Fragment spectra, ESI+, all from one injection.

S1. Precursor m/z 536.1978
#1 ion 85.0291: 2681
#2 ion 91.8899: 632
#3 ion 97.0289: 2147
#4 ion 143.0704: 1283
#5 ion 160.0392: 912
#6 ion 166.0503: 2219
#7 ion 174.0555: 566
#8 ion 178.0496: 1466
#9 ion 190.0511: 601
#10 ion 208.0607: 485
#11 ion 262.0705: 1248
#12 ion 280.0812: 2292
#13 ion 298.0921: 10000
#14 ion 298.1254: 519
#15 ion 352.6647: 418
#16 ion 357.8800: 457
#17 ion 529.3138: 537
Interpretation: Best ion formula, uncertain: C22H34NO14+. Another ion of the same compound would help confirm this. (p = 0.89). tR 0.5 min.

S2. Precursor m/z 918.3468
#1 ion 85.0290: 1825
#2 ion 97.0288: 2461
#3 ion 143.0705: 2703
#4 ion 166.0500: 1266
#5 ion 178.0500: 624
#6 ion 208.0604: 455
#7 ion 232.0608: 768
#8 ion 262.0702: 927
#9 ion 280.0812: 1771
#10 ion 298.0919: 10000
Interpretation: By mass alone: 143.0705 C7H11O3+, 97.0288 C5H5O2+, 85.0290 C4H5O2+. tR 0.6 min.

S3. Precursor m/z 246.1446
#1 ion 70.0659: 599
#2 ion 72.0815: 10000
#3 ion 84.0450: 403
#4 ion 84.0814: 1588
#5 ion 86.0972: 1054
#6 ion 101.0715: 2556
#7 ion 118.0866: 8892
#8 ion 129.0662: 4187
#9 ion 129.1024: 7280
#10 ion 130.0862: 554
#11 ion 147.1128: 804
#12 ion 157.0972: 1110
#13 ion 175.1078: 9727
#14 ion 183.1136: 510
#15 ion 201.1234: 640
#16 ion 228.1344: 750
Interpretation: Tentatively Ala-Gly-Val, CC(N)C(=O)NCC(=O)NC(C(=O)O)C(C)C or a related isomer (C10H19N3O4, [M+H]+). (p = 0.53). tR 0.4 min.
Candidates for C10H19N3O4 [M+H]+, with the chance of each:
- Ala-Gly-Val, CC(N)C(=O)NCC(=O)NC(C(=O)O)C(C)C 0.53
- something else 0.47

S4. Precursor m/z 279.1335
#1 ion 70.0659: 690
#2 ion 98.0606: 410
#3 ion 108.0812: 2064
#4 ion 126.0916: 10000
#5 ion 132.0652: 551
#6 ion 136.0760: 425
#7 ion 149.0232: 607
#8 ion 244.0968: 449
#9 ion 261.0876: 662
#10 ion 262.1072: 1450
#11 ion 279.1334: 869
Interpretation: Tentatively tyrosyl-proline, NC(Cc1ccc(O)cc1)C(=O)N1CCCC1C(=O)O or a related isomer (C14H18N2O4, [M+H]+). This scan alone may not settle the call. (p = 0.52). tR 0.5 min.
Candidates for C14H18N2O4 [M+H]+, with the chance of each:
- tyrosyl-proline, NC(Cc1ccc(O)cc1)C(=O)N1CCCC1C(=O)O 0.52
- something else 0.48

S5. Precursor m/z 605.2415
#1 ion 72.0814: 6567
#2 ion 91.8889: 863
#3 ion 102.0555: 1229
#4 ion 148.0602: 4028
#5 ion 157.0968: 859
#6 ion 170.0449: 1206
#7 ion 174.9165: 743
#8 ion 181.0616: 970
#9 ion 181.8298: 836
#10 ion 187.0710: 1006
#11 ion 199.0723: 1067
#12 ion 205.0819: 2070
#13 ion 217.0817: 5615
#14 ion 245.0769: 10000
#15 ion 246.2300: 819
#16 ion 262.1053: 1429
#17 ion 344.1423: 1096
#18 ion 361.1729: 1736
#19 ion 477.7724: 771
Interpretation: By mass alone: 170.0449 C7H8NO4+, 102.0555 C4H8NO2+. tR 0.4 min.

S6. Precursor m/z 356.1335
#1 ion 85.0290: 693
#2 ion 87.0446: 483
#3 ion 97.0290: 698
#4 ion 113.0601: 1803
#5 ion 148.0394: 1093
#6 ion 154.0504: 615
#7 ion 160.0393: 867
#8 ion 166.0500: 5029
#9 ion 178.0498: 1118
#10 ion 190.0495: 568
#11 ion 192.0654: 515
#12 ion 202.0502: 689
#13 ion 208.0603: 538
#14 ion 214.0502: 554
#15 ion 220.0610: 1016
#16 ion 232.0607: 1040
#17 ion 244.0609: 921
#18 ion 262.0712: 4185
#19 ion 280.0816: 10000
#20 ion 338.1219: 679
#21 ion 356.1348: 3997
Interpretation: Formula candidates: C16H22NO8+ (score 0.81, explains 82%). Top candidate: [M+H]+ of C16H21NO8. By mass alone: 154.0504 C7H8NO3+, 113.0601 C6H9O2+, 97.0290 C5H5O2+, 85.0290 C4H5O2+. tR 0.6 min.

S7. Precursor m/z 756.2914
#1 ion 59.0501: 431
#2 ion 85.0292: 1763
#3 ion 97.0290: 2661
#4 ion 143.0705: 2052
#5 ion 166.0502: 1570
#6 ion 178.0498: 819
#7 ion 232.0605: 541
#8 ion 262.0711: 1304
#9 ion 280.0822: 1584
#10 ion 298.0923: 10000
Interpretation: Best ion formula, uncertain: C31H50NO20+. (p = 0.50). tR 0.8 min.

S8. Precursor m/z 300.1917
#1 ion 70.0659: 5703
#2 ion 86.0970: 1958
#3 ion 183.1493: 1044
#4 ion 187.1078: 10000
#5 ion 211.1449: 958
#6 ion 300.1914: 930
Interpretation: Likely formula C14H25N3O4 ([M+H]+, ion C14H26N3O4+). (p = 0.99). tR 0.7 min.
Candidates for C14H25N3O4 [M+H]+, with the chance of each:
- Ile-Pro-Ala, CCC(C)C(N)C(=O)N1CCCC1C(=O)NC(C)C(=O)O 0.16
- Leu-Pro-Ala, CC(C)CC(N)C(=O)N1CCCC1C(=O)NC(C)C(=O)O 0.11
- something else 0.73

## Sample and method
Organism or sample type: Homo sapiens
Instrument: Q Exactive
Preparation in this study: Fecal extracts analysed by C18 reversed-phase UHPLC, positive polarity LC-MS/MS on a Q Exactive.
Sample: method: C18 RP-UHPLC, positive LC-MS/MS, Q Exactive; material: feces; time: day 03
Project: SEED - Hyperbaric Follow-Up Nov 2020
Tags: human, fecal
MassIVE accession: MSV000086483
